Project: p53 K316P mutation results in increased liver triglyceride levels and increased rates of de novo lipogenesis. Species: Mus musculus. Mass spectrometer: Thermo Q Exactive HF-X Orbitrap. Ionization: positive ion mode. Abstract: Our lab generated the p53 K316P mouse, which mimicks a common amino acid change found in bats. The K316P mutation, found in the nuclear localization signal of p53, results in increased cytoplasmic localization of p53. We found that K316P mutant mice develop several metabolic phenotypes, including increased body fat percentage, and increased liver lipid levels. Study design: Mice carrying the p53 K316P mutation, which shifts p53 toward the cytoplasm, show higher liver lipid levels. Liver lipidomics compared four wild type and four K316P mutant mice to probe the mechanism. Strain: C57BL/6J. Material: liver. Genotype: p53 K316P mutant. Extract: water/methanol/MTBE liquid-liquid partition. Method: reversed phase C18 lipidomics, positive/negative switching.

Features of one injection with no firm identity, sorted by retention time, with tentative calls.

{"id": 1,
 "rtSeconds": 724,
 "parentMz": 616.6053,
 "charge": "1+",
 "peak_list": [[238.2536,11,"C16H32N+"],[250.2532,100,"C17H32N+"],[262.2532,13,"C18H32N+"],[264.2690,27,"C18H34N+"],[268.2639,16,"C17H34NO+"],[282.2800,4,"C18H36NO+"]]}
-> Tentatively the lipid Cer 41:2;O2 (C41H79NO3, [M+H-H2O]+). Confidence 0.95.

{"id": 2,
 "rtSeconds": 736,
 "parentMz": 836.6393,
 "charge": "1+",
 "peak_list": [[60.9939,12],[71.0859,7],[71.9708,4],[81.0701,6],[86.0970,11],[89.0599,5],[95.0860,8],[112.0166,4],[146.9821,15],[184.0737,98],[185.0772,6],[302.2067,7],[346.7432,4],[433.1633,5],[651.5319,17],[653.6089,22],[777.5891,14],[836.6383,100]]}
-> Fragments with one fitting formula: 95.0860 C7H11+, 89.0599 C4H9O2+, 86.0970 C5H12N+, 81.0701 C6H9+, 71.0859 C5H11+. Formula: undetermined. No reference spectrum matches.

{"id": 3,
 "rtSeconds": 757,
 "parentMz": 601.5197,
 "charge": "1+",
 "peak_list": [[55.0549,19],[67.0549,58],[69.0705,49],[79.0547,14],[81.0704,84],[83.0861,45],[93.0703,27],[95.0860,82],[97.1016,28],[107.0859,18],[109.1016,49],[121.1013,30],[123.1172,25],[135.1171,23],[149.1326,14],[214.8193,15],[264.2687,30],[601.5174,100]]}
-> Tentative formulas, best first: C39H69O4+ 0.89. The first would be C39H68O4 as [M+H]+. If C39H69O4+: fragments: 149.1326 C11H17+, 135.1171 C10H15+, 123.1172 C9H15+, 121.1013 C9H13+, 109.1016 C8H13+, 107.0859 C8H11+, 97.1016 C7H13+, 95.0860 C7H11+, 93.0703 C7H9+, 83.0861 C6H11+, 81.0704 C6H9+, 79.0547 C6H7+, 69.0705 C5H9+, 67.0549 C5H7+, 55.0549 C4H7+. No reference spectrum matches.

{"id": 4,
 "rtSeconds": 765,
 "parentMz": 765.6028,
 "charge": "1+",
 "peak_list": [[57.0707,16,"C4H9+"],[60.9964,4],[67.0548,5,"C5H7+"],[81.0706,9,"C6H9+"],[85.1016,5,"C6H13+"],[95.0860,8,"C7H11+"],[102.1282,22],[103.1317,4],[109.1013,7,"C8H13+"],[119.0860,4,"C9H11+"],[123.1174,5,"C9H15+"],[127.1118,5,"C8H15O+"],[439.3773,12,"C25H52NaO4+"],[461.3601,7,"C27H50NaO4+"],[509.3610,16,"C31H50NaO4+"],[621.4835,11],[624.5053,12],[765.6009,100,"C47H82NaO6+ (precursor)"]]}
-> The ion is C47H82NaO6+. This ion alone may not settle the call. Confidence 0.97.

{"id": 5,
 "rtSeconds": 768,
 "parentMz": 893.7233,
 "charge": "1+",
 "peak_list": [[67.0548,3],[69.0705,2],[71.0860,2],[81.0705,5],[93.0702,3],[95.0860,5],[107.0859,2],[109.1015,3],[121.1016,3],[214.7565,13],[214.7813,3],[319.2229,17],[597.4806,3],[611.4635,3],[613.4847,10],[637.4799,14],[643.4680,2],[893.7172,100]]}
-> Fragments with one fitting formula: 121.1016 C9H13+, 109.1015 C8H13+, 107.0859 C8H11+, 95.0860 C7H11+, 93.0702 C7H9+, 81.0705 C6H9+, 71.0860 C5H11+, 69.0705 C5H9+, 67.0548 C5H7+. Formula: undetermined. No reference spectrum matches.

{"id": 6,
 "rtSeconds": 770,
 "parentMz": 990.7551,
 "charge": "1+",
 "peak_list": [[79.0548,84,"C6H7+"],[81.0706,65,"C6H9+"],[91.0546,91,"C7H7+"],[93.0705,91,"C7H9+"],[95.0860,64,"C7H11+"],[105.0700,61,"C8H9+"],[107.0857,44,"C8H11+"],[109.1017,28,"C8H13+"],[117.0701,35,"C9H9+"],[119.0857,67,"C9H11+"],[121.1015,52,"C9H13+"],[131.0858,61,"C10H11+"],[133.1013,45,"C10H13+"],[143.0857,25,"C11H11+"],[145.1015,37,"C11H13+"],[159.1164,33],[161.1330,24,"C12H17+"],[645.4871,100]]}
-> The ion is C65H100NO6+. Confidence 0.99.

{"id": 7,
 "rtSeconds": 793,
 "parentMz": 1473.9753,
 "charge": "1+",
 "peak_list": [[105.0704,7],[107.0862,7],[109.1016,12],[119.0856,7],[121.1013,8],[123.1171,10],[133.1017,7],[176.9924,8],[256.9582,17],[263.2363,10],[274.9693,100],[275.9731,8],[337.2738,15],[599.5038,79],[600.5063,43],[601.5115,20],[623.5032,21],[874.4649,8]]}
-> The ion is C81H144NaO17P2+. A better scan would help confirm this. Much of the strong signal is not assigned to this ion.

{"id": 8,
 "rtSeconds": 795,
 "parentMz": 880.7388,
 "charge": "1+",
 "peak_list": [[67.0549,78,"C5H7+"],[69.0707,26,"C5H9+"],[79.0547,39,"C6H7+"],[81.0706,83,"C6H9+"],[91.0550,21,"C7H7+"],[93.0703,53,"C7H9+"],[95.0859,92,"C7H11+"],[107.0861,34,"C8H11+"],[109.1015,55,"C8H13+"],[121.1012,38,"C9H13+"],[123.1172,27,"C9H15+"],[133.1018,29,"C10H13+"],[135.1173,34,"C10H15+"],[147.1168,25,"C11H15+"],[583.4693,100],[585.4873,83],[597.4872,65],[599.5014,31]]}
-> The ion is C56H98NO6+. Confidence 1.00.

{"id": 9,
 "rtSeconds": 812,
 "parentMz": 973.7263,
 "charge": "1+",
 "peak_list": [[69.0706,6,"C5H9+"],[79.0547,12,"C6H7+"],[81.0704,18,"C6H9+"],[91.0547,14,"C7H7+"],[93.0704,15,"C7H9+"],[95.0859,18,"C7H11+"],[105.0704,7,"C8H9+"],[107.0858,9,"C8H11+"],[109.1014,9,"C8H13+"],[119.0857,8,"C9H11+"],[121.1014,8,"C9H13+"],[131.0856,9,"C10H11+"],[623.5045,11],[626.5231,6],[627.5227,9],[645.4855,33,"C41H66NaO4+"],[717.4866,15,"C47H66NaO4+"],[973.7253,100,"C63H98NaO6+ (precursor)"]]}
-> Tentative composition C63H98NaO6+. The spectrum may be mixed.

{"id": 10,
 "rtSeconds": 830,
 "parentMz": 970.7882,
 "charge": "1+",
 "peak_list": [[71.0862,31,"C5H11+"],[79.0547,47,"C6H7+"],[81.0705,75,"C6H9+"],[91.0546,81,"C7H7+"],[93.0704,71,"C7H9+"],[95.0860,84,"C7H11+"],[105.0703,46,"C8H9+"],[107.0861,35,"C8H11+"],[109.1016,39,"C8H13+"],[117.0701,48,"C9H9+"],[119.0859,69,"C9H11+"],[131.0859,63,"C10H11+"],[133.1015,34,"C10H13+"],[145.1010,46,"C11H13+"],[159.1172,37,"C12H15+"],[302.1626,32],[623.5033,76,"C41H67O4+"],[625.5170,100]]}
-> The ion is C63H104NO6+. Confidence 1.00.

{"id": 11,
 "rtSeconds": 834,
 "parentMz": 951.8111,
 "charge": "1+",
 "peak_list": [[67.0550,75,"C5H7+"],[79.0549,35,"C6H7+"],[81.0706,100,"C6H9+"],[83.0862,29,"C6H11+"],[91.0549,39,"C7H7+"],[93.0705,58,"C7H9+"],[95.0858,93,"C7H11+"],[109.1018,38,"C8H13+"],[121.1016,33,"C9H13+"],[351.2303,30,"C19H31N2O4+"],[601.5106,58,"C38H67NO4+•"],[623.4990,94],[647.5031,41,"C38H67N2O6+"],[653.5433,39],[654.5477,36,"C42H72NO4+"],[669.4884,55,"C40H65N2O6+"],[671.4982,35],[695.5034,28]]}
-> Tentative composition C60H107N2O6+. This ion alone may not settle the call. Confidence 0.90.

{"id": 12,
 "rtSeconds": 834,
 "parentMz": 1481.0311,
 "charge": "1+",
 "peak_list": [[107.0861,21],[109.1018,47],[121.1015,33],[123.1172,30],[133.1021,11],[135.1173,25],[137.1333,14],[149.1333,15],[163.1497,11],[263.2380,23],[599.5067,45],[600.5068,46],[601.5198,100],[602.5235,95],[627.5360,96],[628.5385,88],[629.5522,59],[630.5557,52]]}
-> The ion is C83H149O17P2+. The selected precursor is its M+1 isotope peak.

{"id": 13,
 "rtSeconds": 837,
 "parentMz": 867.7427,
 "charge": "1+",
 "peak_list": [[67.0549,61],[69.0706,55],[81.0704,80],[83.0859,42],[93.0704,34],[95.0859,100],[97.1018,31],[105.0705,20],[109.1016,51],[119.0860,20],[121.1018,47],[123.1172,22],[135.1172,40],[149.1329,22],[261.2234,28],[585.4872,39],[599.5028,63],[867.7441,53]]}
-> Fragments with one fitting formula: 149.1329 C11H17+, 135.1172 C10H15+, 123.1172 C9H15+, 121.1018 C9H13+, 119.0860 C9H11+, 109.1016 C8H13+, 105.0705 C8H9+, 97.1018 C7H13+, 95.0859 C7H11+, 93.0704 C7H9+, 83.0859 C6H11+, 81.0704 C6H9+, 69.0706 C5H9+, 67.0549 C5H7+. Formula: undetermined. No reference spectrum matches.

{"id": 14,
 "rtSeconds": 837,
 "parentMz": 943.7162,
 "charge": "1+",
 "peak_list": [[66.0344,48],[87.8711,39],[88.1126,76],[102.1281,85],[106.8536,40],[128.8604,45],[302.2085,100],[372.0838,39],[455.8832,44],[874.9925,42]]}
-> The ion is C59H100KO6+. This ion alone may not settle the call. Much of the strong signal is not assigned to this ion.

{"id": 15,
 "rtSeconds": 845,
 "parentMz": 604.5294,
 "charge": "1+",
 "peak_list": [[55.0550,32,"C4H7+"],[57.0706,17,"C4H9+"],[67.0549,65,"C5H7+"],[69.0705,54,"C5H9+"],[81.0705,81,"C6H9+"],[82.0738,27],[83.0861,55,"C6H11+"],[93.0704,25,"C7H9+"],[95.0860,76,"C7H11+"],[96.0893,29],[97.1016,32,"C7H13+"],[109.1015,41,"C8H13+"],[110.1048,17],[121.1014,28,"C9H13+"],[123.1168,18,"C9H15+"],[135.1170,24,"C10H15+"],[214.8318,20],[604.5333,100,"C38H70NO4+ (precursor)"]]}
-> Tentative composition C38H70NO4+. This ion alone may not settle the call. Confidence 0.69.

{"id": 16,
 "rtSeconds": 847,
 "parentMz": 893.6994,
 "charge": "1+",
 "peak_list": [[81.0709,100,"C6H9+"],[95.0864,70,"C7H11+"],[96.9013,62],[109.0346,67],[336.1336,65,"C16H25KO5+•"],[728.5967,86,"C46H80O6+•"]]}
-> Tentative composition C55H98KO6+.

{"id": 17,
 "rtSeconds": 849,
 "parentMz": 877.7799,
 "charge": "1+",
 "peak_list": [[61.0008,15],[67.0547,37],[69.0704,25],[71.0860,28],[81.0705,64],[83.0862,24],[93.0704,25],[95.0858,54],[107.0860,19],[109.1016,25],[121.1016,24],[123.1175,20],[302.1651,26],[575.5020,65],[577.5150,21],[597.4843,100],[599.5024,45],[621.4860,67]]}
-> Fragments with one fitting formula: 123.1175 C9H15+, 121.1016 C9H13+, 109.1016 C8H13+, 107.0860 C8H11+, 95.0858 C7H11+, 93.0704 C7H9+, 83.0862 C6H11+, 81.0705 C6H9+, 71.0860 C5H11+, 69.0704 C5H9+, 67.0547 C5H7+. Formula: undetermined. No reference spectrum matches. The spectrum may be mixed.

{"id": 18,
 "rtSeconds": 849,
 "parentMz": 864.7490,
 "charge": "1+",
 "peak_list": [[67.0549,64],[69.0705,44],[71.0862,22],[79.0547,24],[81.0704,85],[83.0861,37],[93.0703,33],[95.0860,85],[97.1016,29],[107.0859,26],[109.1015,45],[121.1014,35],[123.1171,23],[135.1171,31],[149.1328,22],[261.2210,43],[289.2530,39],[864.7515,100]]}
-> Fragments with one fitting formula: 149.1328 C11H17+, 135.1171 C10H15+, 123.1171 C9H15+, 121.1014 C9H13+, 109.1015 C8H13+, 107.0859 C8H11+, 97.1016 C7H13+, 95.0860 C7H11+, 93.0703 C7H9+, 83.0861 C6H11+, 81.0704 C6H9+, 79.0547 C6H7+, 71.0862 C5H11+, 69.0705 C5H9+, 67.0549 C5H7+. Formula: undetermined. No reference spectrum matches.

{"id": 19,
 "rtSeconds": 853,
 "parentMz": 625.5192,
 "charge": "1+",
 "peak_list": [[55.0550,26,"C4H7+"],[67.0549,90,"C5H7+"],[69.0706,40,"C5H9+"],[79.0548,44,"C6H7+"],[81.0705,94,"C6H9+"],[83.0861,36,"C6H11+"],[91.0549,31,"C7H7+"],[93.0704,61,"C7H9+"],[95.0861,100,"C7H11+"],[105.0703,30,"C8H9+"],[107.0859,44,"C8H11+"],[109.1015,43,"C8H13+"],[119.0859,31,"C9H11+"],[121.1015,47,"C9H13+"],[123.1171,25,"C9H15+"],[133.1015,24,"C10H13+"],[135.1170,31,"C10H15+"],[625.5192,80,"C41H69O4+ (precursor)"]]}
-> C41H69O4+; most likely C41H70O5 as [M+H-H2O]+. No structure assigned. Confidence 0.86.

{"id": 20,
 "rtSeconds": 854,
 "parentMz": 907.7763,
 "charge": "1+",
 "peak_list": [[67.0550,67,"C5H7+"],[69.0708,36,"C5H9+"],[81.0706,99,"C6H9+"],[83.0863,51,"C6H11+"],[95.0861,99,"C7H11+"],[107.0862,35,"C8H11+"],[109.1017,56,"C8H13+"],[119.0860,36,"C9H11+"],[121.1014,44,"C9H13+"],[131.0860,35,"C10H11+"],[133.1016,40,"C10H13+"],[203.1794,47,"C15H23+"],[313.2535,53,"C22H33O+"],[315.2682,100,"C22H35O+"],[575.5054,52,"C37H67O4+"],[577.5115,37],[651.5342,36],[907.7737,56,"C59H103O6+ (precursor)"]]}
-> C59H103O6+; most likely C59H102O6 as [M+H]+. No structure assigned. Confidence 0.89.

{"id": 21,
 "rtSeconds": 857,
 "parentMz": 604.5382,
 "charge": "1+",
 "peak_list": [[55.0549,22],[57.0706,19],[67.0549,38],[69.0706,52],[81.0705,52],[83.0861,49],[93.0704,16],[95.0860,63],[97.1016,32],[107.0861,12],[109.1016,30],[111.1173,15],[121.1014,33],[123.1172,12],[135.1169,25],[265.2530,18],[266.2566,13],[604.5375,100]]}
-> Tentative composition C39H71O4+.

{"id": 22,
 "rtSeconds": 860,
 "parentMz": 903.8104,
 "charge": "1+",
 "peak_list": [[67.0547,32,"C5H7+"],[69.0704,21,"C5H9+"],[81.0703,47,"C6H9+"],[83.0859,37,"C6H11+"],[93.0699,20,"C7H9+"],[95.0859,56,"C7H11+"],[97.1015,26,"C7H13+"],[109.1015,25,"C8H13+"],[121.1012,23,"C9H13+"],[577.5217,54,"C37H69O4+"],[599.5018,82,"C34H67N2O6+"],[602.5208,29],[603.5295,44],[604.5317,44,"C38H70NO4+"],[606.5444,23],[621.4849,57,"C36H65N2O6+"],[625.5158,23,"C36H69N2O6+"],[647.5015,100]]}
-> The ion is C56H107N2O6+. This ion alone may not settle the call. Confidence 0.98. The spectrum may be mixed.

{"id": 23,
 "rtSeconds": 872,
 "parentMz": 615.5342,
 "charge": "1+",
 "peak_list": [[55.0549,21,"C4H7+"],[57.0707,13,"C4H9+"],[67.0549,67,"C5H7+"],[69.0705,53,"C5H9+"],[79.0548,17,"C6H7+"],[81.0704,87,"C6H9+"],[83.0860,46,"C6H11+"],[93.0702,23,"C7H9+"],[95.0860,87,"C7H11+"],[97.1015,34,"C7H13+"],[107.0858,23,"C8H11+"],[109.1014,56,"C8H13+"],[111.1171,14,"C8H15+"],[121.1013,38,"C9H13+"],[123.1169,28,"C9H15+"],[135.1167,28,"C10H15+"],[149.1324,17,"C11H17+"],[615.5344,100,"C40H71O4+ (precursor)"]]}
-> Tentative composition C40H71O4+.

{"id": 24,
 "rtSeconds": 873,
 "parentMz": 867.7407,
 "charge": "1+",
 "peak_list": [[60.9981,3],[67.0550,4,"C5H7+"],[69.0704,4,"C5H9+"],[81.0705,7,"C6H9+"],[83.0861,4,"C6H11+"],[95.0860,8,"C7H11+"],[97.1019,3,"C7H13+"],[109.1016,4,"C8H13+"],[121.1012,3,"C9H13+"],[135.1165,3,"C10H15+"],[563.5024,7,"C34H68NaO4+"],[577.5191,5],[585.4834,13],[589.5221,6,"C38H69O4+"],[599.5024,6,"C37H68NaO4+"],[603.5373,3,"C39H71O4+"],[611.5002,8],[867.7410,100,"C54H100NaO6+ (precursor)"]]}
-> Tentative composition C54H100NaO6+. Confidence 0.80.

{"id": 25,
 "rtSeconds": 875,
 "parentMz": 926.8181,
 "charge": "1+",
 "peak_list": [[67.0548,42,"C5H7+"],[69.0705,22,"C5H9+"],[71.0861,24,"C5H11+"],[81.0703,66,"C6H9+"],[83.0861,33,"C6H11+"],[85.1014,22,"C6H13+"],[95.0859,63,"C7H11+"],[109.1013,39,"C8H13+"],[119.0857,21,"C9H11+"],[121.1017,32,"C9H13+"],[135.1170,26,"C10H15+"],[302.1607,38,"C14H24NO6+"],[339.2899,24,"C21H39O3+"],[577.5200,100,"C37H69O4+"],[603.5322,40],[627.5370,73,"C41H71O4+"],[629.5472,29],[653.5466,67]]}
-> Tentative composition C59H108NO6+. This ion alone may not settle the call. Confidence 0.85.
